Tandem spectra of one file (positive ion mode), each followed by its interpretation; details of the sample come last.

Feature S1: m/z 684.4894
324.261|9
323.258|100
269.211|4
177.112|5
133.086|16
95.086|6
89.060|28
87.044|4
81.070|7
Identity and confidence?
By mass alone: 95.086 C7H11+, 89.060 C4H9O2+, 81.070 C6H9+. Commonly read as 89.060 (polyethylene glycol unit), though other structures fit. No confident formula. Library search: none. Elutes at 5.7 min.

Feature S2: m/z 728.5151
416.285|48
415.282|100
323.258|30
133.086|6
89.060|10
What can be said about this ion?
Best ion formula, uncertain: C36H74NO13+. Another ion of the same compound would help confirm this. Much of the strong signal is not assigned to this ion. Elutes at 5.7 min.

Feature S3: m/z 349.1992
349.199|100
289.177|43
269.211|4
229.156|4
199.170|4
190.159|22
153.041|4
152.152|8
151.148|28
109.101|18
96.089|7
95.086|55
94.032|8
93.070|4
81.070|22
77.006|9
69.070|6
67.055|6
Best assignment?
Losses from the precursor: C2H4O2 to 289.177. By mass alone: 151.148 C11H19+, 109.101 C8H13+, 95.086 C7H11+, 93.070 C7H9+, 81.070 C6H9+, 69.070 C5H9+, 67.055 C5H7+. No confident formula. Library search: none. Elutes at 5.7 min.

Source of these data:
Organism: Homo sapiens
Acquired on: Q Exactive
Study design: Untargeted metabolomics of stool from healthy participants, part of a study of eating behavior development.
Material: stool
Method: C18 RP-UHPLC, Q Exactive, positive mode
Clinical group: healthy
Extract: ethanol-water (9:1)
Title: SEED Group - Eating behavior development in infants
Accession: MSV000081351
